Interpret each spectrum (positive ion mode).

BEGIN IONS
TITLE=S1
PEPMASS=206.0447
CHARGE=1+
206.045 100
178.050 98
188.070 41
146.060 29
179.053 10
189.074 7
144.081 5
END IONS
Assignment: [M+H]+ of C10H7NO4, probably xanthurenic acid, O=C(O)c1cc(O)c2cccc(O)c2n1. Class: Quinolines and derivatives. Retention time: 1.1 min.
Candidates for C10H7NO4 [M+H]+, with the chance of each: xanthurenic acid, O=C(O)c1cc(O)c2cccc(O)c2n1, p=0.75; not listed, p=0.25
Peak assignments: 178.050 = C9H8NO3+; 206.045 = C10H8NO4+ (precursor)

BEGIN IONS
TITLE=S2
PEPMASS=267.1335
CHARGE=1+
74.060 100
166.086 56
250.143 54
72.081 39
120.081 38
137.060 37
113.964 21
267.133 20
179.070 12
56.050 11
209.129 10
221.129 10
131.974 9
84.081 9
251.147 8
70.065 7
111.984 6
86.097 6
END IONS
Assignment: [M+H]+ of C13H18N2O4; probably H-Thr-Phe-OH, CC(O)C(N)C(=O)NC(Cc1ccccc1)C(=O)O or a near isomer. Retention time: 1.0 min.
Candidates for C13H18N2O4 [M+H]+, with the chance of each: H-Thr-Phe-OH, CC(O)C(N)C(=O)NC(Cc1ccccc1)C(=O)O, p=0.80; not listed, p=0.20
Peak assignments: 56.050 = C3H6N+; 70.065 = C4H8N+; 72.081 = C4H10N+; 74.060 = C3H8NO+; 84.081 = C5H10N+; 86.097 = C5H12N+; 120.081 = C8H10N+; 137.060 = C8H9O2+; 166.086 = C9H12NO2+; 179.070 = C10H11O3+; 209.129 = C11H17N2O2+; 221.129 = C12H17N2O2+; 267.133 = C13H19N2O4+ (precursor)

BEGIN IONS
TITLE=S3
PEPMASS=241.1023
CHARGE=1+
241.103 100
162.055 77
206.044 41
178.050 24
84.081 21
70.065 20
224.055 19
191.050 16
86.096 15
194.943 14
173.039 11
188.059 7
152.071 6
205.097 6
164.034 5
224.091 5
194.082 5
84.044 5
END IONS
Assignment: Fragments with one fitting formula: 86.096 C5H12N+, 84.081 C5H10N+, 84.044 C4H6NO+, 70.065 C4H8N+. No confident formula. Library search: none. Retention time: 1.0 min.

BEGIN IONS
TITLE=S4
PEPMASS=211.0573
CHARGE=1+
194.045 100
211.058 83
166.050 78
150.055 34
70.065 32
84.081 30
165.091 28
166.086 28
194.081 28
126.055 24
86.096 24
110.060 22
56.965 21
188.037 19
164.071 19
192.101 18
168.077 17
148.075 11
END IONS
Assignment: No confident formula. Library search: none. Retention time: 1.0 min.

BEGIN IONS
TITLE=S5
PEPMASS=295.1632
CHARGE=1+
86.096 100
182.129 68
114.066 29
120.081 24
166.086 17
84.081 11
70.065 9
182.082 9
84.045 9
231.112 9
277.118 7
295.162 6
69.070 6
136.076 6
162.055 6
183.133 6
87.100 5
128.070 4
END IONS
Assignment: Tentatively H-Leu-Tyr-OH, CC(C)CC(N)C(=O)NC(Cc1ccc(O)cc1)C(=O)O or a related isomer (C15H22N2O4, [M+H]+). Retention time: 1.1 min.
Candidates for C15H22N2O4 [M+H]+, with the chance of each: Ile-Tyr, CCC(C)C(N)C(=O)NC(Cc1ccc(O)cc1)C(=O)O, p=0.07; H-Leu-Tyr-OH, CC(C)CC(N)C(=O)NC(Cc1ccc(O)cc1)C(=O)O, p=0.05; not listed, p=0.88
Peak assignments: 69.070 = C5H9+; 70.065 = C4H8N+; 84.045 = C4H6NO+; 84.081 = C5H10N+; 86.096 = C5H12N+; 120.081 = C8H10N+; 128.070 = C6H10NO2+; 136.076 = C8H10NO+; 162.055 = C9H8NO2+; 166.086 = C9H12NO2+; 182.082 = C9H12NO3+; 231.112 = C13H15N2O2+; 295.162 = C15H23N2O4+ (precursor)

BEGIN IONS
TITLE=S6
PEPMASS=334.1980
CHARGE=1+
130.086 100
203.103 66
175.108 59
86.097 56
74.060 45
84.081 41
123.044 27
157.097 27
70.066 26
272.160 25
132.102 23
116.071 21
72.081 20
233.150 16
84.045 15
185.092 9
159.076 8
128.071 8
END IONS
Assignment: Tentatively Thr-Thr-Leu, CC(C)CC(NC(=O)C(NC(=O)C(N)C(C)O)C(C)O)C(=O)O or a related isomer (C14H27N3O6, [M+H]+). Retention time: 1.1 min.
Candidates for C14H27N3O6 [M+H]+, with the chance of each: Thr-Thr-Leu, CC(C)CC(NC(=O)C(NC(=O)C(N)C(C)O)C(C)O)C(=O)O, p=0.15; Thr-Thr-Ile, CCC(C)C(NC(=O)C(NC(=O)C(N)C(C)O)C(C)O)C(=O)O, p=0.11; not listed, p=0.74
Peak assignments: 70.066 = C4H8N+; 72.081 = C4H10N+; 74.060 = C3H8NO+; 84.045 = C4H6NO+; 84.081 = C5H10N+; 86.097 = C5H12N+; 116.071 = C5H10NO2+; 123.044 = C7H7O2+; 128.071 = C6H10NO2+; 130.086 = C6H12NO2+; 132.102 = C6H14NO2+; 157.097 = C7H13N2O2+; 159.076 = C6H11N2O3+; 175.108 = C7H15N2O3+; 185.092 = C8H13N2O3+; 203.103 = C8H15N2O4+; 233.150 = C10H21N2O4+; 272.160 = C12H22N3O4+

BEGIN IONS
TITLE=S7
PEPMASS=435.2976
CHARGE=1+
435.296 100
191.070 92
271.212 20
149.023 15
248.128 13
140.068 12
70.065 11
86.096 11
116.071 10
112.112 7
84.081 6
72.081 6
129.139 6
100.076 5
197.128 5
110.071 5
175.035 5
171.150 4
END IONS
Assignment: Best ion formula, uncertain: C23H39N4O4+. This scan alone may not settle the call. Retention time: 1.0 min.
Peak assignments: 70.065 = C4H8N+; 72.081 = C4H10N+; 84.081 = C5H10N+; 86.096 = C5H12N+; 100.076 = C5H10NO+; 110.071 = C5H8N3+; 112.112 = C7H14N+; 116.071 = C5H10NO2+; 129.139 = C7H17N2+; 149.023 = C8H5O3+; 171.150 = C9H19N2O+; 191.070 = C11H11O3+; 197.128 = C10H17N2O2+; 248.128 = C14H18NO3+; 271.212 = C13H27N4O2+; 435.296 = C23H39N4O4+ (precursor)

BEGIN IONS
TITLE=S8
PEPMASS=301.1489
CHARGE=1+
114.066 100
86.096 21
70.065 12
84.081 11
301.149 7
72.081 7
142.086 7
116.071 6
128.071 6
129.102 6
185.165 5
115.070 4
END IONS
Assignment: Ion C12H21N4O5+, likely [M+H]+ of C12H20N4O5; structure open. Retention time: 1.1 min.
Peak assignments: 70.065 = C4H8N+; 72.081 = C4H10N+; 84.081 = C5H10N+; 86.096 = C5H12N+; 114.066 = C4H8N3O+; 128.071 = C6H10NO2+; 129.102 = C6H13N2O+; 142.086 = C7H12NO2+; 185.165 = C10H21N2O+; 301.149 = C12H21N4O5+ (precursor)

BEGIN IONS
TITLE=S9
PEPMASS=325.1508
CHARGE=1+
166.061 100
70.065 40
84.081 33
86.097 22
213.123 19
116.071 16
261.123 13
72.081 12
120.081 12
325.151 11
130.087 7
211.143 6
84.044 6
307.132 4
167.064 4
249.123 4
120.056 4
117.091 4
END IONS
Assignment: Best ion formula, uncertain: C14H21N4O5+. Class: Carboxylic acids and derivatives. Retention time: 1.1 min.
Peak assignments: 70.065 = C4H8N+; 72.081 = C4H10N+; 84.044 = C4H6NO+; 84.081 = C5H10N+; 86.097 = C5H12N+; 116.071 = C5H10NO2+; 117.091 = C6H13O2+; 120.056 = C6H6N3+; 120.081 = C8H10N+; 130.087 = C6H12NO2+; 166.061 = C7H8N3O2+; 211.143 = C11H19N2O2+; 213.123 = C10H17N2O3+; 249.123 = C13H17N2O3+; 325.151 = C14H21N4O5+ (precursor)

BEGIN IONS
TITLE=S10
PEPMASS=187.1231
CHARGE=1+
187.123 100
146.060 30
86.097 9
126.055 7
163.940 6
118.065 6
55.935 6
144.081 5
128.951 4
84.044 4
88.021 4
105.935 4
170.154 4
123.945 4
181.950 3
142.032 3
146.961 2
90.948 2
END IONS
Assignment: Best ion formula, uncertain: C12H15N2+. This spectrum alone may not be enough to confirm it. Retention time: 1.1 min.

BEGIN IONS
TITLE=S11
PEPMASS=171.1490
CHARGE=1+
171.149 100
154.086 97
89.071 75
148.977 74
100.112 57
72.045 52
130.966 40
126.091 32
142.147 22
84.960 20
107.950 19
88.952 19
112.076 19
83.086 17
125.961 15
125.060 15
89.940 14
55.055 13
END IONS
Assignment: Ion formula C9H19N2O+; adduct and structure open. This scan alone may not settle the call. Retention time: 1.1 min.

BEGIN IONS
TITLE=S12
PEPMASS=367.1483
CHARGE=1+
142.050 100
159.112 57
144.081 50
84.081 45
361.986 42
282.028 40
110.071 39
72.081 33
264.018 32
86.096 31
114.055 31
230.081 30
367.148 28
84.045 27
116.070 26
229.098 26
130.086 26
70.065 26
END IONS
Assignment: Best ion formula, uncertain: C17H23N2O7+. Retention time: 1.1 min.
Peak assignments: 70.065 = C4H8N+; 72.081 = C4H10N+; 84.045 = C4H6NO+; 84.081 = C5H10N+; 86.096 = C5H12N+; 114.055 = C5H8NO2+; 116.070 = C5H10NO2+; 130.086 = C6H12NO2+; 142.050 = C6H8NO3+; 144.081 = C10H10N+; 159.112 = C7H15N2O2+; 229.098 = C13H13N2O2+; 230.081 = C13H12NO3+; 367.148 = C17H23N2O7+ (precursor)

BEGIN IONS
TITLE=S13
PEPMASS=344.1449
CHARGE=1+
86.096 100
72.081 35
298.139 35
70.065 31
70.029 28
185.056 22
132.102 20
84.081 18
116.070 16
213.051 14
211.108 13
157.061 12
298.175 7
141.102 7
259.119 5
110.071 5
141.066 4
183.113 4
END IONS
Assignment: Ion C14H22N3O7+, likely [M+H]+ of C14H21N3O7; structure open. This scan alone may not settle the call. Retention time: 1.1 min.
Peak assignments: 70.029 = C3H4NO+; 70.065 = C4H8N+; 72.081 = C4H10N+; 84.081 = C5H10N+; 86.096 = C5H12N+; 110.071 = C5H8N3+; 116.070 = C5H10NO2+; 132.102 = C6H14NO2+; 141.066 = C6H9N2O2+; 141.102 = C7H13N2O+; 157.061 = C6H9N2O3+; 183.113 = C9H15N2O2+; 185.056 = C7H9N2O4+; 211.108 = C10H15N2O3+; 213.051 = C8H9N2O5+; 259.119 = C12H19O6+; 298.139 = C13H20N3O5+

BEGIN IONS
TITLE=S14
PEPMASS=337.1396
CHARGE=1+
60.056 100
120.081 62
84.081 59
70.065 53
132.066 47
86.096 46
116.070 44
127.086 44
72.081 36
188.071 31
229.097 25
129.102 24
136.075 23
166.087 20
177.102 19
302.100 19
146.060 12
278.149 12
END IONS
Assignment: Ion C16H21N2O6+, likely [M+H]+ of C16H20N2O6; structure open. This scan alone may not settle the call. Retention time: 1.1 min.
Peak assignments: 70.065 = C4H8N+; 72.081 = C4H10N+; 84.081 = C5H10N+; 86.096 = C5H12N+; 116.070 = C5H10NO2+; 120.081 = C8H10N+; 127.086 = C6H11N2O+; 129.102 = C6H13N2O+; 132.066 = C5H10NO3+; 136.075 = C8H10NO+; 146.060 = C9H8NO+; 166.087 = C9H12NO2+; 177.102 = C10H13N2O+; 188.071 = C11H10NO2+; 229.097 = C13H13N2O2+

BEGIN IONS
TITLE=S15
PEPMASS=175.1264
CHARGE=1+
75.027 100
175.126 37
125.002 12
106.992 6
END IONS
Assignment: Ion C8H19N2S+, likely [M+H]+ of C8H18N2S; structure open. Retention time: 1.1 min.
Candidates for C8H18N2S [M+H]+, with the chance of each: N-(2-methylsulfanylethyl)piperidin-4-amine, CSCCNC1CCNCC1, p=0.39; not listed, p=0.61
Peak assignments: 75.027 = C3H7S+; 175.126 = C8H19N2S+ (precursor)

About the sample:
Sample origin: Mus musculus
Acquired on: Q Exactive
Study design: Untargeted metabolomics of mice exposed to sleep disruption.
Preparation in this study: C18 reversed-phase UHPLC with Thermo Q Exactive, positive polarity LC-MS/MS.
Strain: C57BL/6N
Method: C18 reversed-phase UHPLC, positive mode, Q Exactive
Treatment: sleep disruption (group not specified)
Title: ONR MouseStudy
MassIVE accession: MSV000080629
